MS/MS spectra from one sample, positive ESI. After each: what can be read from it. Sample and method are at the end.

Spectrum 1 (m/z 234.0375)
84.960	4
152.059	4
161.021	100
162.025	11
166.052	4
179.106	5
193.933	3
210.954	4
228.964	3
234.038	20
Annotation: Best ion formula, uncertain: C9H9NNaO5+. Estimated probability 0.53. It comes off at 0.6 min.
Peaks:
- 161.021 = C7H6NaO3+
- 234.038 = C9H9NNaO5+ precursor
Structure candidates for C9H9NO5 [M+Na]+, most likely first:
- Topaquinone, NC(CC1=CC(=O)C(=O)C=C1O)C(=O)O 0.34
- other 0.66

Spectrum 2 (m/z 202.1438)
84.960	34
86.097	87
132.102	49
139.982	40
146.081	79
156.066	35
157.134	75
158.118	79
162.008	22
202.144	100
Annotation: Composition C10H20NO3+; not identified further. This scan alone may not settle the call. It comes off at 0.6 min.

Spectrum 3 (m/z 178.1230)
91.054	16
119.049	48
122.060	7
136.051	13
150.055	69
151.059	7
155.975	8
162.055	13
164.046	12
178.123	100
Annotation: Best ion formula, uncertain: C11H16NO+. It comes off at 0.5 min.

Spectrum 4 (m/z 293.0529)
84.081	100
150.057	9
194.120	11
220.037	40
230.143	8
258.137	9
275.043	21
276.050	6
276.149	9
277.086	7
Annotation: Best ion formula, uncertain: C11H14KN2O5+. This ion alone may not settle the call. Estimated probability 0.55. It comes off at 0.6 min.
Peaks:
- 84.081 = C5H10N+
- 220.037 = C9H11KNO3+
- 275.043 = C11H12KN2O4+

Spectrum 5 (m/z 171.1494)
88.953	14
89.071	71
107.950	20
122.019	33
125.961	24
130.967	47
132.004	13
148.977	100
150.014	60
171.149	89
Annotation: Best ion formula, uncertain: C9H19N2O+. The call may need more than this one scan. Much of the strong signal is not assigned to this ion. It comes off at 0.7 min.

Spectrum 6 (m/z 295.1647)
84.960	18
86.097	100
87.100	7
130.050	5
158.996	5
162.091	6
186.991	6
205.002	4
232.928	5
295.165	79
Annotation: Best ion formula, uncertain: C15H23N2O4+. This scan alone may not settle the call. Estimated probability 0.70. It comes off at 0.7 min.
Peaks:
- 86.097 = C5H12N+
- 130.050 = C5H8NO3+
- 162.091 = C10H12NO+
- 295.165 = C15H23N2O4+ precursor

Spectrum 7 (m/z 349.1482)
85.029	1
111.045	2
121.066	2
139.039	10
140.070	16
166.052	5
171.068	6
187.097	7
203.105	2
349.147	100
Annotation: Best ion formula, uncertain: C13H26NaO9+. This scan alone may not settle the call. It comes off at 0.7 min.

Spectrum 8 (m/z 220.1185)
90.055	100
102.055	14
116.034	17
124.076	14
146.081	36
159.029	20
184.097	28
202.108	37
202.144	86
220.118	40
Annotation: [M+H]+ of C9H17NO5, probably pantothenic acid, CC(C)(CO)C(O)C(=O)NCCC(=O)O. Estimated probability 0.82. It comes off at 0.6 min.
Peaks:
- 90.055 = C3H8NO2+
- 102.055 = C4H8NO2+
- 116.034 = C4H6NO3+
- 124.076 = C7H10NO+
- 146.081 = C6H12NO3+
- 184.097 = C9H14NO3+
- 202.108 = C9H16NO4+
- 220.118 = C9H18NO5+ precursor
Structure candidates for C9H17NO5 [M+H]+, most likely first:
- pantothenic acid, CC(C)(CO)C(O)C(=O)NCCC(=O)O 0.82
- other 0.18

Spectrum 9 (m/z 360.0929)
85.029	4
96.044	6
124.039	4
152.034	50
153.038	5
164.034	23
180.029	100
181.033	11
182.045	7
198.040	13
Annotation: [M+H]+ of C14H17NO10; a weak lead is TRIBOA-glucoside, O=C1C(OC2OC(CO)C(O)C(O)C2O)Oc2cc(O)ccc2N1O or something close to it. Estimated probability 0.54. It comes off at 0.9 min.
Peaks:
- 96.044 = C5H6NO+
- 124.039 = C6H6NO2+
- 152.034 = C7H6NO3+
- 164.034 = C8H6NO3+
- 180.029 = C8H6NO4+
- 182.045 = C8H8NO4+
- 198.040 = C8H8NO5+
Structure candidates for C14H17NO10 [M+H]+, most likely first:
- TRIBOA-glucoside, O=C1C(OC2OC(CO)C(O)C(O)C2O)Oc2cc(O)ccc2N1O 0.54
- other 0.46

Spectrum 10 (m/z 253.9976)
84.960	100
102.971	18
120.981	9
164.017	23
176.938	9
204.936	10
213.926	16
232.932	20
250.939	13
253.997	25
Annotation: Reads as metal adduct ion. This scan alone may not settle the call. Estimated probability 0.84. It comes off at 0.8 min.

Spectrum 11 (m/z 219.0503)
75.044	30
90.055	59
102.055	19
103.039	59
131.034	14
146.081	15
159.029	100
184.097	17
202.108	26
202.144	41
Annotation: Likely formula C8H10O7 ([M+H]+, ion C8H11O7+). This scan alone may not settle the call. Estimated probability 0.72. It comes off at 0.6 min.
Peaks:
- 75.044 = C3H7O2+
- 103.039 = C4H7O3+
- 131.034 = C5H7O4+
- 159.029 = C6H7O5+

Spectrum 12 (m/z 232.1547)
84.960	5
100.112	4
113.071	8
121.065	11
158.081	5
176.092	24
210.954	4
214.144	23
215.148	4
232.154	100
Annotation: Best ion formula, uncertain: C11H22NO4+. This scan alone may not settle the call. Estimated probability 0.81. It comes off at 0.5 min.
Peaks:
- 100.112 = C6H14N+
- 121.065 = C8H9O+
- 158.081 = C7H12NO3+
- 176.092 = C7H14NO4+
- 214.144 = C11H20NO3+
- 232.154 = C11H22NO4+ precursor

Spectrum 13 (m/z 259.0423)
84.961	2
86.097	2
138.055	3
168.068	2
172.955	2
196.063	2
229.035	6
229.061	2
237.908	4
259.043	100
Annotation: No confident match or formula. It comes off at 0.6 min.

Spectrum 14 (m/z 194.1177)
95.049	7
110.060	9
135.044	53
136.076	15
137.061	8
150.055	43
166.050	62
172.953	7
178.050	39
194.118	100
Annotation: Best ion formula, uncertain: C11H16NO2+. Estimated probability 0.79. It comes off at 0.7 min.
Peaks:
- 95.049 = C6H7O+
- 110.060 = C6H8NO+
- 135.044 = C8H7O2+
- 136.076 = C8H10NO+
- 150.055 = C8H8NO2+
- 194.118 = C11H16NO2+ precursor

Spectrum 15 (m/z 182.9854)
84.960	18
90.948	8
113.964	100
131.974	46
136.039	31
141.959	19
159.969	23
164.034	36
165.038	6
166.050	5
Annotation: Reads as inorganic or metal-containing ion. Estimated probability 0.80. It comes off at 0.8 min.

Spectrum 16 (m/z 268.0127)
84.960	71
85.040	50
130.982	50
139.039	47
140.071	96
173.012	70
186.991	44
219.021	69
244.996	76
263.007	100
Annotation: Likely calcium adduct ion: CaC10H9N2O3Na+. Estimated probability 0.62. It comes off at 0.7 min.

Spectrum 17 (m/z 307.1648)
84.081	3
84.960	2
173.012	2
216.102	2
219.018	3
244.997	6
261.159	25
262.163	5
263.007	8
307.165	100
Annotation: Likely calcium adduct ion: CaC10H27N4O4+. Estimated probability 0.60. It comes off at 0.7 min.

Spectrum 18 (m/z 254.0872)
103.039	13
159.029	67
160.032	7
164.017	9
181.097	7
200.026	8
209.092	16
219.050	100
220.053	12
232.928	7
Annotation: Likely formula C8H12O8 ([M+NH4]+, ion C8H16NO8+). This scan alone may not settle the call. Estimated probability 0.90. It comes off at 0.6 min.
Peaks:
- 103.039 = C4H7O3+
- 159.029 = C6H7O5+
- 219.050 = C8H11O7+

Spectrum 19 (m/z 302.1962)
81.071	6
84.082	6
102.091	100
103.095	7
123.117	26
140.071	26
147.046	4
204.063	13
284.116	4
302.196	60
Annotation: Tentatively CC1(C)CC(OC(=O)CCC(=O)O)CC(C)(C)N1CCO (C15H27NO5, [M+H]+). Estimated probability 0.62. It comes off at 0.9 min.
Peaks:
- 81.071 = C6H9+
- 84.082 = C5H10N+
- 102.091 = C5H12NO+
- 123.117 = C9H15+
- 140.071 = C7H10NO2+
- 302.196 = C15H28NO5+ precursor
Structure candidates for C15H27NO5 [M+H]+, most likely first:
- CC1(C)CC(OC(=O)CCC(=O)O)CC(C)(C)N1CCO 0.62
- CC1(C)CC(O)CC(C)(C)N1CCOC(=O)CCC(=O)O 0.05
- CCON1C(C)(C)CC(OC(=O)CCC(=O)O)CC1(C)C 0.04
- CC(O)N1C(C)(C)CC(OC(=O)CCC(=O)O)CC1(C)C 0.03
- other 0.26

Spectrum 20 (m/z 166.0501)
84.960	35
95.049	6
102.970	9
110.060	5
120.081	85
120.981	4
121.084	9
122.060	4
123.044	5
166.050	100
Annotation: Best ion formula, uncertain: C8H8NO3+. This scan alone may not settle the call. Much of the strong signal is not assigned to this ion. It comes off at 0.6 min.

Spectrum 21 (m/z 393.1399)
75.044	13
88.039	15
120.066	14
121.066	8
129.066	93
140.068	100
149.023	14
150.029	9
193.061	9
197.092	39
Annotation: Small ions: 129.066 C5H9N2O2+, 120.066 C4H10NO3+, 88.039 C3H6NO2+, 75.044 C3H7O2+. It comes off at 0.5 min.

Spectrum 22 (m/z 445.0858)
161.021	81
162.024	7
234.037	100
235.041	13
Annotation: Best ion formula, uncertain: C18H18N2NaO10+. Estimated probability 0.89. It comes off at 0.6 min.
Peaks:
- 161.021 = C7H6NaO3+
- 234.037 = C9H9NNaO5+

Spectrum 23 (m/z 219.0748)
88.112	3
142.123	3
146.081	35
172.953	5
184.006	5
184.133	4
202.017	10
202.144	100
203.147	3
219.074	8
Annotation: Composition C9H12N2NaO3+; not identified further. This ion alone may not settle the call. Much of the strong signal is not assigned to this ion. It comes off at 0.5 min.

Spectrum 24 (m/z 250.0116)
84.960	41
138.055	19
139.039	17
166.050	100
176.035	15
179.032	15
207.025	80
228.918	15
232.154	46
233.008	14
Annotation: Best ion formula, uncertain: C9H9KNO5+. This ion alone may not settle the call. Much of the strong signal is not assigned to this ion. It comes off at 0.7 min.

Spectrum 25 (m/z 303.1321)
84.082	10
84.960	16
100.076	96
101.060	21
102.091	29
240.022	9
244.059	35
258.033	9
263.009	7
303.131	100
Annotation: Best ion formula, uncertain: C14H20N2NaO4+. Likely class: Carboxylic acids and derivatives. This ion alone may not settle the call. Estimated probability 0.88. It comes off at 0.6 min.
Peaks:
- 84.082 = C5H10N+
- 100.076 = C5H10NO+
- 101.060 = C5H9O2+
- 102.091 = C5H12NO+
- 244.059 = C11H11NNaO4+
- 303.131 = C14H20N2NaO4+ precursor

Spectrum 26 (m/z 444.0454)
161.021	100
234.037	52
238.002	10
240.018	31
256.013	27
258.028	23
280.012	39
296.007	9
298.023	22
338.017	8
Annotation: Reads as metal adduct ion. Estimated probability 0.55. It comes off at 0.9 min.

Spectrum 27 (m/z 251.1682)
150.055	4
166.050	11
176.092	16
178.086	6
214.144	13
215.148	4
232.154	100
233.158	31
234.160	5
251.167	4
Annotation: Likely formula C11H23NO5 ([M+H]+, ion C11H24NO5+). What was isolated is the M+1 isotope of that ion. Estimated probability 0.86. It comes off at 0.5 min.

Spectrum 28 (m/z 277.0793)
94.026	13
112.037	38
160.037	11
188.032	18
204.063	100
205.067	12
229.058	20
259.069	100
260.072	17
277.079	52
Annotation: Best ion formula, uncertain: C11H14N2NaO5+. This ion alone may not settle the call. Estimated probability 0.77. It comes off at 0.6 min.
Peaks:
- 94.026 = C3H5NNaO+
- 112.037 = C3H7NNaO2+
- 160.037 = C7H7NNaO2+
- 188.032 = C8H7NNaO3+
- 204.063 = C9H11NNaO3+
- 229.058 = C10H10N2NaO3+
- 259.069 = C11H12N2NaO4+
- 277.079 = C11H14N2NaO5+ precursor

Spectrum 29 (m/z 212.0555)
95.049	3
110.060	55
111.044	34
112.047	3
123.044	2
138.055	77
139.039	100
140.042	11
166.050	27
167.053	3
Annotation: [M+H]+ of C9H9NO5, probably DIMBOA, COc1ccc2c(c1)OC(O)C(=O)N2O. Estimated probability 0.74. It comes off at 0.6 min.
Peaks:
- 110.060 = C6H8NO+
- 111.044 = C6H7O2+
- 138.055 = C7H8NO2+
- 139.039 = C7H7O3+
- 166.050 = C8H8NO3+
Structure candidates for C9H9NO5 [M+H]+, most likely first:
- DIMBOA, COc1ccc2c(c1)OC(O)C(=O)N2O 0.74
- 2,5-dihydroxy-7-methoxy-4H-1,4-benzoxazin-3-one, COc1cc(O)c2c(c1)OC(O)C(=O)N2 0.03
- other 0.23

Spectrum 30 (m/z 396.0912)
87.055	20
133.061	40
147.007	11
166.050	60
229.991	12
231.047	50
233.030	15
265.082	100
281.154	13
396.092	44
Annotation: Small ions: 87.055 C3H7N2O+. Candidate ion formulas, none certain: C18H17ClF2N3O3+, score 0.27; C11H19N5O9P+, score 0.09. It comes off at 0.7 min.

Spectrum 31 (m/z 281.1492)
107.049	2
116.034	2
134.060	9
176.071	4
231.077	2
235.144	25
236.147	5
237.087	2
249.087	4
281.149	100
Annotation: Best ion formula, uncertain: C14H21N2O4+. Estimated probability 0.90. It comes off at 0.6 min.
Peaks:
- 107.049 = C7H7O+
- 116.034 = C4H6NO3+
- 134.060 = C8H8NO+
- 176.071 = C10H10NO2+
- 235.144 = C13H19N2O2+
- 237.087 = C11H13N2O4+
- 281.149 = C14H21N2O4+ precursor
Structure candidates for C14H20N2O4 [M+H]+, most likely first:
- CCC(C)C(N=Cc1c(CO)cnc(C)c1O)C(=O)O 0.17
- Val-Tyr, CC(C)C(N)C(=O)NC(Cc1ccc(O)cc1)C(=O)O 0.03
- other 0.80

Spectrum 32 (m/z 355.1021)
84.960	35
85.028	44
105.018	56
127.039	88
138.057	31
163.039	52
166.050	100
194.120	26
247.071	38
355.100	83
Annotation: Best ion formula, uncertain: C16H19O9+. It comes off at 0.7 min.

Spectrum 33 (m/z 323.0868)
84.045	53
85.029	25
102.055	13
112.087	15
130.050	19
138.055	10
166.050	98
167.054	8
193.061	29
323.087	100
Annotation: Small ions: 130.050 C5H8NO3+, 102.055 C4H8NO2+, 85.029 C4H5O2+, 84.045 C4H6NO+. Often a marker: 84.045 (glutamate or glutamine fragment); isomers are possible. It comes off at 0.7 min.

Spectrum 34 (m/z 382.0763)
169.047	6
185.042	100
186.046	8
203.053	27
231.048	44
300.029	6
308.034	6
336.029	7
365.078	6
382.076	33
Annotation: Likely formula C14H17NO10 ([M+Na]+, ion C14H17NNaO10+). This ion alone may not settle the call. Estimated probability 0.81. It comes off at 0.8 min.
Peaks:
- 169.047 = C6H10NaO4+
- 185.042 = C6H10NaO5+
- 203.053 = C6H12NaO6+
- 231.048 = C7H12NaO7+
- 382.076 = C14H17NNaO10+ precursor

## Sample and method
Species: Zea mays
Mass spectrometer: Q-Exactive
Preparation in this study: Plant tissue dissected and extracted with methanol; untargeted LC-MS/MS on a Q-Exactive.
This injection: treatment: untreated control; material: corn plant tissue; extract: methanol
Dataset: Corn-Bacillus Interaction V
Keywords: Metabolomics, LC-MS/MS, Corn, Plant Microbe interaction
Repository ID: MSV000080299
